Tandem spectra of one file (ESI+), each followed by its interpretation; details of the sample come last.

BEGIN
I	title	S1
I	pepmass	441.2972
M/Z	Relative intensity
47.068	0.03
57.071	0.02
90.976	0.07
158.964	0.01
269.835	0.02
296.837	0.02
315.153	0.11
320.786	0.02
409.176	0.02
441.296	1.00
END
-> Tentative composition C26H42NaO4+. The call may need more than this one scan.

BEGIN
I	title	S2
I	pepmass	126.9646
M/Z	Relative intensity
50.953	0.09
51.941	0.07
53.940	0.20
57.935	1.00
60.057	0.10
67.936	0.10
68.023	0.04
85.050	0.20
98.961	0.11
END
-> Reads as inorganic or metal-containing ion.

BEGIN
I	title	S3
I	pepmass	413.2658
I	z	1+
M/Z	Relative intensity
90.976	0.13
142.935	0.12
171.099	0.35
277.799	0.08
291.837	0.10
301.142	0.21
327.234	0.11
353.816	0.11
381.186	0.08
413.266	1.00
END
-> Tentative composition C24H38NaO4+.

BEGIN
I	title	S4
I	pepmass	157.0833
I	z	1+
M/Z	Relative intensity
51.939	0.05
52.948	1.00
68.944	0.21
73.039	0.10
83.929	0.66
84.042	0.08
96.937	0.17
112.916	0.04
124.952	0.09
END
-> Reads as inorganic or metal-containing ion.

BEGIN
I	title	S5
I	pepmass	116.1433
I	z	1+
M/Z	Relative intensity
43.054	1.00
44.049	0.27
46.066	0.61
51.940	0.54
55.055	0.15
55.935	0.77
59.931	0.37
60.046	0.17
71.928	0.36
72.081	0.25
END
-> Likely formula C7H17N ([M+H]+, ion C7H18N+). Some main peaks are unassigned, so the spectrum may be mixed.

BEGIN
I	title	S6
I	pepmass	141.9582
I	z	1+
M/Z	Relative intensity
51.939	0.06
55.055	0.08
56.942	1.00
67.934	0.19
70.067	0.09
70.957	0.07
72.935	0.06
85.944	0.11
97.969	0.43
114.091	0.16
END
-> Reads as inorganic or metal-containing ion.

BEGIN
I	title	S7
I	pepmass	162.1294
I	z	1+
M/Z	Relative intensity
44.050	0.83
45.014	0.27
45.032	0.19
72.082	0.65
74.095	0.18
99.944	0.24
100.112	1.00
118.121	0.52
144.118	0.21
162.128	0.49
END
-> Losses from the precursor: H2O to 144.118. Low-mass fragments fit 100.112 C6H14N+, 44.050 C2H6N+.

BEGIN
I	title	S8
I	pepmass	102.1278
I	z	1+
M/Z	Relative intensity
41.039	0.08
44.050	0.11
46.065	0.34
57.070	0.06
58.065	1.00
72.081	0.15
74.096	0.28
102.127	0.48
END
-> Likely Triethylamine, CCN(CC)CC (C6H15N, [M+H]+). Class: Organonitrogen compounds.
Chance of each structure for C6H15N [M+H]+: Triethylamine, CCN(CC)CC, p=80% | something else, p=20%
Peak assignments: 41.039 C3H5+ loss of C3H11N | 44.050 C2H6N+ loss of C4H10 | 46.065 C2H8N+ loss of C4H8 | 57.070 C4H9+ loss of C2H7N | 58.065 C3H8N+ loss of C3H8 | 72.081 C4H10N+ loss of C2H6 | 74.096 C4H12N+ loss of C2H4 | 102.127 C6H16N+ precursor

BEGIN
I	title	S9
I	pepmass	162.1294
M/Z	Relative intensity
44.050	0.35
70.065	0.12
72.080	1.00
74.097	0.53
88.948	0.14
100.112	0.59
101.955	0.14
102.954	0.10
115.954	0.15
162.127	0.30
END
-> Low-mass fragments fit 100.112 C6H14N+, 74.097 C4H12N+, 72.080 C4H10N+, 70.065 C4H8N+, 44.050 C2H6N+.

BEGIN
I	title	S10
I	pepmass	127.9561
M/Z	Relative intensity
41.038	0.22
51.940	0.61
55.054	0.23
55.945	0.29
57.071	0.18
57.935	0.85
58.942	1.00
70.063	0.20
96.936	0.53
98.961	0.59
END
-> Reads as inorganic or metal-containing ion.

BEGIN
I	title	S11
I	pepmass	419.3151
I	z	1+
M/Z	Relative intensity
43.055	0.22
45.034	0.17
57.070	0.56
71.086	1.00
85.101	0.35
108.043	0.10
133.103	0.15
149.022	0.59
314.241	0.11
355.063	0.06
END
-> Tentative composition C26H43O4+. The call may need more than this one scan.
Peak assignments: 43.055 C3H7+ | 45.034 C2H5O+ | 57.070 C4H9+ | 85.101 C6H13+ | 149.022 C8H5O3+

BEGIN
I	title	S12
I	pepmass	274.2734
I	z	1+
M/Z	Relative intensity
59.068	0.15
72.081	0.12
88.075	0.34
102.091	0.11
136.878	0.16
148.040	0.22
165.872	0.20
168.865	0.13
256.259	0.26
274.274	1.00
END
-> The ion is C16H36NO2+.

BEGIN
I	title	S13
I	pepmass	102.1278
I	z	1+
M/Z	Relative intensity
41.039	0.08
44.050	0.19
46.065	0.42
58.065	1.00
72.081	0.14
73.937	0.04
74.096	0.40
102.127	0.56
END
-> Likely Triethylamine, CCN(CC)CC (C6H15N, [M+H]+). Class: Organonitrogen compounds.
Chance of each structure for C6H15N [M+H]+: Triethylamine, CCN(CC)CC, p=80% | something else, p=20%
Peak assignments: 41.039 C3H5+ loss of C3H11N | 44.050 C2H6N+ loss of C4H10 | 46.065 C2H8N+ loss of C4H8 | 58.065 C3H8N+ loss of C3H8 | 72.081 C4H10N+ loss of C2H6 | 74.096 C4H12N+ loss of C2H4 | 102.127 C6H16N+ precursor

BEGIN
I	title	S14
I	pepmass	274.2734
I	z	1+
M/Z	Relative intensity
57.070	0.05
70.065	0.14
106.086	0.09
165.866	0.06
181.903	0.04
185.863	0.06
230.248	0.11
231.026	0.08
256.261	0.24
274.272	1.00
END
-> The ion is C16H36NO2+.

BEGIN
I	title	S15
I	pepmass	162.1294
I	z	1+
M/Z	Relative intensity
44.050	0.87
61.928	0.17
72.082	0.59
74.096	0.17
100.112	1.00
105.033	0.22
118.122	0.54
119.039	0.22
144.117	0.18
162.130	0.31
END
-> Low-mass fragments fit 100.112 C6H14N+, 74.096 C4H12N+, 44.050 C2H6N+.

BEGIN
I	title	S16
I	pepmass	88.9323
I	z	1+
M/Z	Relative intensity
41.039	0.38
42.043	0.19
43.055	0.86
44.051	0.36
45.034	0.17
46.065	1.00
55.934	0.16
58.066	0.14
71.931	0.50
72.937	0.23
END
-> Reads as iron adduct ion (FeHO2+).

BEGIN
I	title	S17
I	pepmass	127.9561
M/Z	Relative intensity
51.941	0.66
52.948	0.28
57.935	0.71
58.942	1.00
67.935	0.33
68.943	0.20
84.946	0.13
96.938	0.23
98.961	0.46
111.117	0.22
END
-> Reads as inorganic or metal-containing ion.

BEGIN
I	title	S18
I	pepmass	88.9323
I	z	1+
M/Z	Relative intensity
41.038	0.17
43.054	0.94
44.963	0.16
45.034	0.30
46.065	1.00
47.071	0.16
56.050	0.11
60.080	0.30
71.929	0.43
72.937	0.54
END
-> Reads as iron adduct ion (FeHO2+).

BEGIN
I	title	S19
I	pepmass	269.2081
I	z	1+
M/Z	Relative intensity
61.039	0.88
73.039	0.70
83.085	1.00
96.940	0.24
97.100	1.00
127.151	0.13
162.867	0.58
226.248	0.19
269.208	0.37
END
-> Low-mass fragments fit 97.100 C7H13+.

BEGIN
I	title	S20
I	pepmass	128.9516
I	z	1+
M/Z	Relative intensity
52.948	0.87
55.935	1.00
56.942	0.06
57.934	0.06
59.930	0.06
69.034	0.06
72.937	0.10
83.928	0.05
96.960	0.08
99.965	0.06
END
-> Reads as inorganic or metal-containing ion.

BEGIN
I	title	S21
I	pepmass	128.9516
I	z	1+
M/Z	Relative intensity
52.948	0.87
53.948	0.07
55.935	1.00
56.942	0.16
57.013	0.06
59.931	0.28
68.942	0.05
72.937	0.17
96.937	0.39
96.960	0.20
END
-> Reads as inorganic or metal-containing ion.

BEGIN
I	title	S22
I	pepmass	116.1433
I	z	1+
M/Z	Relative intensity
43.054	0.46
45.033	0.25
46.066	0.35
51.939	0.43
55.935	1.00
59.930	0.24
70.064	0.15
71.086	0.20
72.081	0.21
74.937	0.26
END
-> Likely formula C7H17N ([M+H]+, ion C7H18N+). Some main peaks are unassigned, so the spectrum may be mixed.

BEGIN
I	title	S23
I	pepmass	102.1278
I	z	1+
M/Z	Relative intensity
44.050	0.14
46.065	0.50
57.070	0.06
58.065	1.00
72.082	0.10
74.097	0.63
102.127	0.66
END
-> Likely Triethylamine, CCN(CC)CC (C6H15N, [M+H]+). Class: Organonitrogen compounds.
Chance of each structure for C6H15N [M+H]+: Triethylamine, CCN(CC)CC, p=80% | something else, p=20%
Peak assignments: 44.050 C2H6N+ loss of C4H10 | 46.065 C2H8N+ loss of C4H8 | 57.070 C4H9+ loss of C2H7N | 58.065 C3H8N+ loss of C3H8 | 74.097 C4H12N+ loss of C2H4 | 102.127 C6H16N+ precursor

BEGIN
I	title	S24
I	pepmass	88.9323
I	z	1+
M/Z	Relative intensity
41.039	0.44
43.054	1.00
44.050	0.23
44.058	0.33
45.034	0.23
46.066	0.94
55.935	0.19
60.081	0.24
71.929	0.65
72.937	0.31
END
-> Reads as iron adduct ion (FeHO2+).

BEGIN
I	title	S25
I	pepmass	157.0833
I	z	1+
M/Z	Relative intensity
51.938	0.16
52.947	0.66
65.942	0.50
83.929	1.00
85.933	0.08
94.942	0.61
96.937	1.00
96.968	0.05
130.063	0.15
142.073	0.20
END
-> Reads as inorganic or metal-containing ion.

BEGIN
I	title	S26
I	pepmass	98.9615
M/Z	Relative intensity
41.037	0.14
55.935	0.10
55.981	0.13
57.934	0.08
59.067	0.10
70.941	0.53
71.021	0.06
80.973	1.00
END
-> Reads as inorganic or metal-containing ion.

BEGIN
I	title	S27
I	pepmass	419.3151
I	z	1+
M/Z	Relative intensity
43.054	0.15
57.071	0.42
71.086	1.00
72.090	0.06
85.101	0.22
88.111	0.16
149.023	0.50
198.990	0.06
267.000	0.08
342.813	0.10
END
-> Tentative composition C26H43O4+. The call may need more than this one scan.

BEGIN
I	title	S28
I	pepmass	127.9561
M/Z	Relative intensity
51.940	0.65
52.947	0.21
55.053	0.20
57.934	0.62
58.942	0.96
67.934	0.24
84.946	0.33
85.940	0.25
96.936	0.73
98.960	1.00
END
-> Reads as inorganic or metal-containing ion.

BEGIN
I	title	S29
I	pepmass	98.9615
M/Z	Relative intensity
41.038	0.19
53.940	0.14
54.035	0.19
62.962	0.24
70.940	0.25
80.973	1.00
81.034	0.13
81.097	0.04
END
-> Reads as inorganic or metal-containing ion.

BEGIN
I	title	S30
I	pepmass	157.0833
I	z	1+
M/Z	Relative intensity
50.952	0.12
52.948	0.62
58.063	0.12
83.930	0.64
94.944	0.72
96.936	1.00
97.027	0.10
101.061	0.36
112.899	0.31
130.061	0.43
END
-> Reads as inorganic or metal-containing ion. A better scan would help confirm this.

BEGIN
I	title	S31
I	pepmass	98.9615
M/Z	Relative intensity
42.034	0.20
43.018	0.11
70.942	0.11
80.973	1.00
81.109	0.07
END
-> Reads as inorganic or metal-containing ion.

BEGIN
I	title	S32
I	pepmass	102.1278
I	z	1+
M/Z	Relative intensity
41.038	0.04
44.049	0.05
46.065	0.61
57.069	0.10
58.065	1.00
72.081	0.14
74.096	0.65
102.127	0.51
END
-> Likely Triethylamine, CCN(CC)CC (C6H15N, [M+H]+). Class: Organonitrogen compounds.
Chance of each structure for C6H15N [M+H]+: Triethylamine, CCN(CC)CC, p=80% | something else, p=20%
Peak assignments: 41.038 C3H5+ loss of C3H11N | 44.049 C2H6N+ loss of C4H10 | 46.065 C2H8N+ loss of C4H8 | 57.069 C4H9+ loss of C2H7N | 58.065 C3H8N+ loss of C3H8 | 72.081 C4H10N+ loss of C2H6 | 74.096 C4H12N+ loss of C2H4 | 102.127 C6H16N+ precursor

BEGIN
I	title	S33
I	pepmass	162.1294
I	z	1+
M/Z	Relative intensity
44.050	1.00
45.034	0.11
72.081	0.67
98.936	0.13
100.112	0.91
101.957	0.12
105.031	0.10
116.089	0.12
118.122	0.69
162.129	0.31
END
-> Low-mass fragments fit 100.112 C6H14N+, 44.050 C2H6N+.

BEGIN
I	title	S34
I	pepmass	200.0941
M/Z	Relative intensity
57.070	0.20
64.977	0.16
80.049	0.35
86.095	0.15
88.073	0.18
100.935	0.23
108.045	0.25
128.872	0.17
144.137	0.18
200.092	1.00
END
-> Low-mass fragments fit 86.095 C5H12N+, 80.049 C5H6N+, 57.070 C4H9+. Possible markers: 86.095 (leucine or isoleucine immonium).

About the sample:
Organism: Homo sapiens
Instrument: 6545 Q-TOF LC/MS
Title: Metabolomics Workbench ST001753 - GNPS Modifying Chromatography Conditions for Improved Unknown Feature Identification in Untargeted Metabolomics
